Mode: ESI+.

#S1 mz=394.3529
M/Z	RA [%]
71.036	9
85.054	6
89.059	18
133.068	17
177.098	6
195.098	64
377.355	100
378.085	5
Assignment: Composition C21H48NO5+; not identified further. A better scan would help confirm this. Much of the strong signal is not assigned to this ion. tR 178 s.

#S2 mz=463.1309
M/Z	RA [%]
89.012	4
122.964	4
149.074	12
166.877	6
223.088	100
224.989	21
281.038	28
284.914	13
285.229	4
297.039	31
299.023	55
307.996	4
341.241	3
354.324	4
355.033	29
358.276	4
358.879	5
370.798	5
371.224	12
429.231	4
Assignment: Best ion formula, uncertain: C23H22F3N2O3S+. A better scan would help confirm this. tR 174 s.
Assigned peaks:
  149.074: C5H13N2OS+
  224.989: C9H4FNO3S+•
  297.039: C14H11F2O3S+

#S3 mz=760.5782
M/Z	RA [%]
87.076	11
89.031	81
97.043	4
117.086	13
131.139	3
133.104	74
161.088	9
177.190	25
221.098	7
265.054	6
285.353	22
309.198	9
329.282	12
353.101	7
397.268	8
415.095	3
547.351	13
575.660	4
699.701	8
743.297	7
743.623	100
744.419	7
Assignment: Composition C38H82NO13+; not identified further. A better scan would help confirm this. tR 179 s.

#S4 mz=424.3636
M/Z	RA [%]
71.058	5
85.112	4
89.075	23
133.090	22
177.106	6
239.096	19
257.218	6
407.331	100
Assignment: Composition C22H50NO6+; not identified further. A better scan would help confirm this. tR 176 s.

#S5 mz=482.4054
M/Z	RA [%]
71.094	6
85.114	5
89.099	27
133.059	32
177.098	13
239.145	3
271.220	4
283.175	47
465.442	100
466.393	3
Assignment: Composition C25H56NO7+; not identified further. A better scan would help confirm this. Much of the strong signal is not assigned to this ion. tR 176 s.

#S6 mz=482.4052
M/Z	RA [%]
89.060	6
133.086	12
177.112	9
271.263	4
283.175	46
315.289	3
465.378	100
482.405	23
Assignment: Ion C25H56NO7+, likely [M+NH4]+ of C25H52O7; structure open. Class: Organooxygen compounds. tR 181 s.
Ranked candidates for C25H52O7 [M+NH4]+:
  CCCCCCCCCCCCCOCCOCCOCCOCCOCCOCCO (33%)
  CC(C)CCCCCCCCCCOCCOCCOCCOCCOCCOCCO (15%)
  other (52%)
Assigned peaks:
  283.175: C12H27O7+
  465.378: C25H53O7+
  482.405: precursor

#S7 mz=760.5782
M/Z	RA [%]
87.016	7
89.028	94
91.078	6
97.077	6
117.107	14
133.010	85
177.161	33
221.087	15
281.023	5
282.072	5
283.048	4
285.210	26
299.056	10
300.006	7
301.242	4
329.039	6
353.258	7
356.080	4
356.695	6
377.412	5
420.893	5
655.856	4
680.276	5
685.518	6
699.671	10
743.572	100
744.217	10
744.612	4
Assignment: Composition C38H82NO13+; not identified further. A better scan would help confirm this. tR 175 s.

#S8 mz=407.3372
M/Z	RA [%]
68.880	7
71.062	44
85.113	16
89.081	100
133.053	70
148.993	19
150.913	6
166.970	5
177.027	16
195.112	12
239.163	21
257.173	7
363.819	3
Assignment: Best ion formula, uncertain: C22H47O6+. A better scan would help confirm this. Much of the strong signal is not assigned to this ion. tR 174 s.

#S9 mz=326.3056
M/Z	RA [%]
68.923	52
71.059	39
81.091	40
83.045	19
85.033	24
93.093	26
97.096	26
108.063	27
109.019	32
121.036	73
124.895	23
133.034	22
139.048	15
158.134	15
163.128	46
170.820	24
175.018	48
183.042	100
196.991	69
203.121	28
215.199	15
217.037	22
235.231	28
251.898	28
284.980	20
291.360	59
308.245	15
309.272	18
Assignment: Best ion formula, uncertain: C20H40NO2+. tR 175 s.

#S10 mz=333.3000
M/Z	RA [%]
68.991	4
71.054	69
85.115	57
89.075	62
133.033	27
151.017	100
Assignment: Composition C19H41O4+; not identified further. A better scan would help confirm this. Much of the strong signal is not assigned to this ion. tR 178 s.

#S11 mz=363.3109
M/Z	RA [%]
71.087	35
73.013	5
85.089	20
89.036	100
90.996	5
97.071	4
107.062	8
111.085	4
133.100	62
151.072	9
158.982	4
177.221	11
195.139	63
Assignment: Best ion formula, uncertain: C20H43O5+. A better scan would help confirm this. tR 174 s.

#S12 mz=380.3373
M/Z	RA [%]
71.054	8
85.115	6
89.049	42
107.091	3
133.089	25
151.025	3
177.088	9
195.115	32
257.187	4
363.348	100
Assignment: Composition C20H46NO5+; not identified further. A better scan would help confirm this. Much of the strong signal is not assigned to this ion. tR 178 s.

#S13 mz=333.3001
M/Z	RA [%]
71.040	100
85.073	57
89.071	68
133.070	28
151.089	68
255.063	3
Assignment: Composition C19H41O4+; not identified further. A better scan would help confirm this. Much of the strong signal is not assigned to this ion. tR 174 s.

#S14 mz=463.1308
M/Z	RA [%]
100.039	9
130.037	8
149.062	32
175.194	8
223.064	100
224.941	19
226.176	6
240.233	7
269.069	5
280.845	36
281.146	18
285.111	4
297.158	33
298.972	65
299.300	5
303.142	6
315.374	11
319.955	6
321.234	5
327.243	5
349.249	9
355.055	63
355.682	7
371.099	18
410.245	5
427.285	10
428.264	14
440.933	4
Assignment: Best ion formula, uncertain: C23H22F3N2O3S+. A better scan would help confirm this. tR 178 s.
Assigned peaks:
  100.039: C4H6NO2+
  149.062: C6H13O2S+
  355.055: C18H12FN2O3S+
  371.099: C20H14F3N2O2+

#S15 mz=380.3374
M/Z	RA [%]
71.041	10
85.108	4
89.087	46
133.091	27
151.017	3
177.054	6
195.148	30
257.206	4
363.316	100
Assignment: Best ion formula, uncertain: C20H46NO5+. A better scan would help confirm this. Much of the strong signal is not assigned to this ion. tR 174 s.

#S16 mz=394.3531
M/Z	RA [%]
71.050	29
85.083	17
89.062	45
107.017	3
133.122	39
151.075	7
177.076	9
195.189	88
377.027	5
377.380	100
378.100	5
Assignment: Small ions: 151.075 C9H11O2+, 133.122 C7H17O2+. No formula scored well. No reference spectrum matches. tR 174 s.

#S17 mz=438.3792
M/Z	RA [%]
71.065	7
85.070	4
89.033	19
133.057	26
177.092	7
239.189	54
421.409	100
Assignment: Composition C23H52NO6+; not identified further. A better scan would help confirm this. Much of the strong signal is not assigned to this ion. tR 178 s.

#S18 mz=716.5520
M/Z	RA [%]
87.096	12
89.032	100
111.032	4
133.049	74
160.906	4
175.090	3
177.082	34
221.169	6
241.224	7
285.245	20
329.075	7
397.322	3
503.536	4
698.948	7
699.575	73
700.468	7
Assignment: Composition C36H78NO12+; not identified further. A better scan would help confirm this. tR 181 s.

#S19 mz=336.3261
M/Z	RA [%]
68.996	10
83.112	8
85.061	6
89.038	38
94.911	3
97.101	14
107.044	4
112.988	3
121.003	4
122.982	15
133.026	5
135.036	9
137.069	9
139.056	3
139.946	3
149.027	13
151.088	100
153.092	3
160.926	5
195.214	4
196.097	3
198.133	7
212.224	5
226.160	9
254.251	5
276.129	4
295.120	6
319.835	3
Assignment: Small ions: 97.101 C7H13+, 89.038 C7H5+. No formula scored well. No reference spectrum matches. tR 175 s.

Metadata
Source: Komagataella phaffii
Instrument: Orbitrap ID-X
Run details: method: reverse phase, positive mode, MSn (MS3) on Orbitrap ID-X; material: yeast cells
Study: Komagataella phaffii lipids RP IDX
Keywords: yeast, RP, lipids
